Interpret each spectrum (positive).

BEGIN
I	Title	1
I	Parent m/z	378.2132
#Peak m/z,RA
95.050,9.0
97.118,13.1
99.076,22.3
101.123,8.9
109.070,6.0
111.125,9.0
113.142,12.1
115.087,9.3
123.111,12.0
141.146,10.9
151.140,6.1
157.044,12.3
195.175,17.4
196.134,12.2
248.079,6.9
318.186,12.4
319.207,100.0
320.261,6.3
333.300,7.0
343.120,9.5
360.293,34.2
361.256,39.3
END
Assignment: Small ions: 115.087 C5H11N2O+, 95.050 C6H7O+. No confident formula. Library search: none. RT 499 s.

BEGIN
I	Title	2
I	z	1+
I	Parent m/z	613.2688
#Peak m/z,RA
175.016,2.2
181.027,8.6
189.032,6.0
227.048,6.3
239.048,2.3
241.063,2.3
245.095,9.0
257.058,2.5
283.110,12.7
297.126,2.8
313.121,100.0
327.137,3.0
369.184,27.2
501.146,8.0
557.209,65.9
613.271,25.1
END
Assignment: Neutral losses: C4H8 to 557.209. Tentative formulas, best first: C30H47O9P2+ (score 0.15, explains 100%). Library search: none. RT 531 s.

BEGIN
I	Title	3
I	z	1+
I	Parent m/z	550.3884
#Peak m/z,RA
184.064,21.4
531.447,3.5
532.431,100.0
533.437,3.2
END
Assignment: Tentative composition C28H57NO7P+. Much of the strong signal is not assigned to this ion. RT 561 s.

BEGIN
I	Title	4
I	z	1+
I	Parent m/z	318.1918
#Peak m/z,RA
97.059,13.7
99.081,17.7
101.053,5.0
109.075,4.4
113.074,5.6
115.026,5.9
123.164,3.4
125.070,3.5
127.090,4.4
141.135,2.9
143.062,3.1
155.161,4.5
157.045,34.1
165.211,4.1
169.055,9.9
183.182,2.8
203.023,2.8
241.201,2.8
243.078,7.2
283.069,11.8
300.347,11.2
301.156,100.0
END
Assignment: Tentative composition C15H28NO6+. This scan alone may not settle the call. Much of the strong signal is not assigned to this ion. RT 582 s.

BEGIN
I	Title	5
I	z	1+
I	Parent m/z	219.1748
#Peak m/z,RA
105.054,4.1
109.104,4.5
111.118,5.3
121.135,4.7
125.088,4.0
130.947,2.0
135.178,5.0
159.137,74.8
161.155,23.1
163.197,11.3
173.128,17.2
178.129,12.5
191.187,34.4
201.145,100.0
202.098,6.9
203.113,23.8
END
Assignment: Ion formula C15H23O+; adduct and structure open. This scan alone may not settle the call. Much of the strong signal is not assigned to this ion. RT 560 s.

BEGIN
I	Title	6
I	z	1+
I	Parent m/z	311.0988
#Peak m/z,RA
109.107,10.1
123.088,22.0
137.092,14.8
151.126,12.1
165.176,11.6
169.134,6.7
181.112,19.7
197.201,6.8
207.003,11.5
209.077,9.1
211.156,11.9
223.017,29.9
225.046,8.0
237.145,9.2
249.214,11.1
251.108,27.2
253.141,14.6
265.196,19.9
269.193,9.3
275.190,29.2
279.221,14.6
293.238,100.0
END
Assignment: Likely siloxane background ion. This scan alone may not settle the call. RT 505 s.

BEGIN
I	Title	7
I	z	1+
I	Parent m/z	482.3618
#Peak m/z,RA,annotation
104.107,100.0,C5H14NO+
125.000,4.1,C2H6O4P+
184.074,22.7,C5H15NO4P+
482.362,66.6,C24H53NO6P+ precursor
END
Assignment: Probably LPC O-16:0, C24H52NO6P, as [M+H]+. RT 494 s.

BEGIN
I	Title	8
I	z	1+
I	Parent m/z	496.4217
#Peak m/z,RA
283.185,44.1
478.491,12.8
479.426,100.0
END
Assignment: Ion formula C26H58NO7+; adduct and structure open. This scan alone may not settle the call. Much of the strong signal is not assigned to this ion. RT 520 s.

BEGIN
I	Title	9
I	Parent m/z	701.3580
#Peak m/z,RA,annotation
189.032,4.8,C7H10O4P+
241.063,13.3,C11H14O4P+
245.095,20.5,C11H18O4P+
301.157,3.1,
371.199,3.7,
401.210,100.0,C20H34O6P+
701.360,7.6,C35H59O10P2+ precursor
END
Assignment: Tentative composition C35H59O10P2+. RT 518 s.

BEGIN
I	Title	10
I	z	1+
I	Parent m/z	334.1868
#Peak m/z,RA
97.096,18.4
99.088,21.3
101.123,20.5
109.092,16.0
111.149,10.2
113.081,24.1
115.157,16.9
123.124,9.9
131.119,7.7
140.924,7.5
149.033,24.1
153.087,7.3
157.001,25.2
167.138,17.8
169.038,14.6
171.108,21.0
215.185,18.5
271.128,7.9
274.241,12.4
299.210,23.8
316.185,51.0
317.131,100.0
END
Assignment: Ion formula C15H28NO7+; adduct and structure open. This scan alone may not settle the call. Much of the strong signal is not assigned to this ion. RT 578 s.

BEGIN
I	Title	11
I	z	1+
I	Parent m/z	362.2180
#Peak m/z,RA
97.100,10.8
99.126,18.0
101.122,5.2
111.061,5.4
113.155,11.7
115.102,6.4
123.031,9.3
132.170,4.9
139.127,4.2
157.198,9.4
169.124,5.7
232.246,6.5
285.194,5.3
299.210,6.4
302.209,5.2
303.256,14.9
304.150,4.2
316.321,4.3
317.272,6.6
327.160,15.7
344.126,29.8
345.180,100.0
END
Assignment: Ion formula C17H32NO7+; adduct and structure open. This scan alone may not settle the call. RT 504 s.

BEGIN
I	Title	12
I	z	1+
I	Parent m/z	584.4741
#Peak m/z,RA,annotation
131.071,2.5,
133.086,100.0,C6H13O3+
177.113,26.5,C8H17O4+
219.175,20.8,C15H23O+
220.179,16.8,
221.139,3.2,
239.150,2.2,
283.176,3.0,
327.202,4.0,C14H31O8+
371.229,11.5,C16H35O9+
END
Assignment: Likely formula C30H62O9 ([M+NH4]+, ion C30H66NO9+). Class: Organooxygen compounds. RT 495 s.
Ranked candidates for C30H62O9 [M+NH4]+: CCCCCCCCCCCCCCOCCOCCOCCOCCOCCOCCOCCOCCO: 0.50 | other: 0.50

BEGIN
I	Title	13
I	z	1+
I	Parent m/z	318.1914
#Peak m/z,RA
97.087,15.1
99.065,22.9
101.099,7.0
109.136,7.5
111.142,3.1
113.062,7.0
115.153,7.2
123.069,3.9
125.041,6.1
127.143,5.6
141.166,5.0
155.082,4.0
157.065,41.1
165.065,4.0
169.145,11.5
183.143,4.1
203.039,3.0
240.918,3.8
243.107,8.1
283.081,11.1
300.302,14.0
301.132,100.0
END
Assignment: Ion formula C15H28NO6+; adduct and structure open. This scan alone may not settle the call. Much of the strong signal is not assigned to this ion. RT 521 s.

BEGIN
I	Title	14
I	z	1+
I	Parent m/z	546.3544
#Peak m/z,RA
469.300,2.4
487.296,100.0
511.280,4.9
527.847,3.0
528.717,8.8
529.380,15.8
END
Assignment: Ion formula C26H54NNaO7P+; adduct and structure open. This scan alone may not settle the call. Much of the strong signal is not assigned to this ion. RT 558 s.

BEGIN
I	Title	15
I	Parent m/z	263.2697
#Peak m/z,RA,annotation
104.992,13.9,
109.101,2.6,
123.081,2.5,
123.117,2.1,
132.139,100.0,C7H18NO+
137.097,2.2,
147.117,2.4,
175.112,2.0,
203.107,2.6,
205.086,2.1,
217.123,2.1,
217.160,2.4,
245.118,3.9,
245.154,6.9,
245.189,2.4,
245.227,7.3,
END
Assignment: Tentative composition C14H35N2O2+. RT 544 s.

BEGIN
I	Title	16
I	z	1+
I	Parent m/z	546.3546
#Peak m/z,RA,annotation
104.107,3.6,
146.982,100.0,C2H5NaO4P+
341.306,69.1,C21H41O3+
363.289,2.5,
487.281,74.7,C23H45NaO7P+ loss of C3H9N
546.356,11.9,C26H54NNaO7P+ precursor
END
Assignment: Probably LPC 18:0, C26H54NO7P, as [M+Na]+. RT 529 s.

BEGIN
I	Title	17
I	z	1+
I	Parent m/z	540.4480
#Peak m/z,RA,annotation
133.086,100.0,
177.113,27.0,
195.123,2.3,
221.139,3.9,
239.150,5.3,C10H23O6+
283.176,6.2,C12H27O7+
327.202,29.4,C14H31O8+
END
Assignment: Tentatively CCCCCCCCCCCCCCOCCOCCOCCOCCOCCOCCOCCO or a related isomer (C28H58O8, [M+NH4]+). Class: Organooxygen compounds. RT 502 s.
Ranked candidates for C28H58O8 [M+NH4]+: CCCCCCCCCCCCCCOCCOCCOCCOCCOCCOCCOCCO: 0.51 | CCCCCCCCCCCCC(C)OCCOCCOCCOCCOCCOCCOCCO (in silico): 0.03 | other: 0.46

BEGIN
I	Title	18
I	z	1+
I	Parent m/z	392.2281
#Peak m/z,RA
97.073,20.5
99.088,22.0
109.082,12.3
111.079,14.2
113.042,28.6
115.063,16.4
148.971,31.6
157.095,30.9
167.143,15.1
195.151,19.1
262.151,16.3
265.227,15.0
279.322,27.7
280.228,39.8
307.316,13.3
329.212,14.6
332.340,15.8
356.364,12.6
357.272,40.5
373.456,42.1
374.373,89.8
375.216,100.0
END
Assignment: Tentative composition C18H34NO8+. This scan alone may not settle the call. RT 525 s.

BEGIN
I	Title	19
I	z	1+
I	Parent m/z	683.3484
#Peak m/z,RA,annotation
175.016,3.0,
181.027,20.7,C5H10O5P+
227.048,3.8,
231.079,2.9,
259.110,8.5,C12H20O4P+
283.111,12.1,C14H20O4P+
313.121,29.5,C15H22O5P+
339.173,2.8,
369.184,100.0,C19H30O5P+
370.187,3.8,
397.215,2.2,
487.131,3.9,
515.161,2.6,
543.193,34.7,C25H37O9P2+
571.224,32.2,C27H41O9P2+
599.255,30.2,C29H45O9P2+ loss of C6H12
627.287,65.5,C31H49O9P2+ loss of C4H8
628.292,4.4,
655.318,8.9,C33H53O9P2+ loss of C2H4
683.350,32.4,C35H57O9P2+ precursor
END
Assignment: Tentative composition C35H57O9P2+. This ion alone may not settle the call. RT 515 s.

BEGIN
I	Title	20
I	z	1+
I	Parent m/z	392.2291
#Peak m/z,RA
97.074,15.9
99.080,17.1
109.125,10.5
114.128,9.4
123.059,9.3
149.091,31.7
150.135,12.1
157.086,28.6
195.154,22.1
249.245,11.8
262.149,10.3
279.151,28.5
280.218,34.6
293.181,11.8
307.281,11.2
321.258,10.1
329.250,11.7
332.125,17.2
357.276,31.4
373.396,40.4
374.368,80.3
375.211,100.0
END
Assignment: Tentative composition C18H34NO8+. This scan alone may not settle the call. RT 574 s.

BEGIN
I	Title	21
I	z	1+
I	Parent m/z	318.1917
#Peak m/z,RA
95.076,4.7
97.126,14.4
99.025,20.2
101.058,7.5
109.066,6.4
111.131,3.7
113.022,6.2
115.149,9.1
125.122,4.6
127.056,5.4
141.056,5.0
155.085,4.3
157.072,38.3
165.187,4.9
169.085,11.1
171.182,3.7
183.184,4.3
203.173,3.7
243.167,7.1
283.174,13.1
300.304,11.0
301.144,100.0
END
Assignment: Ion formula C15H28NO6+; adduct and structure open. This scan alone may not settle the call. Much of the strong signal is not assigned to this ion. RT 541 s.

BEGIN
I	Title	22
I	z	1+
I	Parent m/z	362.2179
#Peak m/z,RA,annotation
95.129,6.0,
97.054,13.2,
99.040,13.8,
101.140,10.8,
111.118,7.9,
113.061,11.4,C6H9O2+
115.122,8.9,
135.055,4.0,
157.099,10.5,
171.144,3.9,
181.082,4.6,
215.157,4.6,
232.188,5.8,
260.270,4.0,
285.183,5.1,
287.114,6.8,
302.150,11.5,
317.354,3.6,
327.137,15.0,
344.331,25.9,
345.191,100.0,C17H29O7+ loss of NH3
352.713,4.2,
END
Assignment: Likely formula C17H28O7 ([M+NH4]+, ion C17H32NO7+). This scan alone may not settle the call. RT 555 s.

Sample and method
Organism: Homo sapiens
Acquired on: LTQ Velos ETD
Method: LC-MS/MS lipidomics positive mode
Clinical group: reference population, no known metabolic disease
Material: blood plasma
Dataset: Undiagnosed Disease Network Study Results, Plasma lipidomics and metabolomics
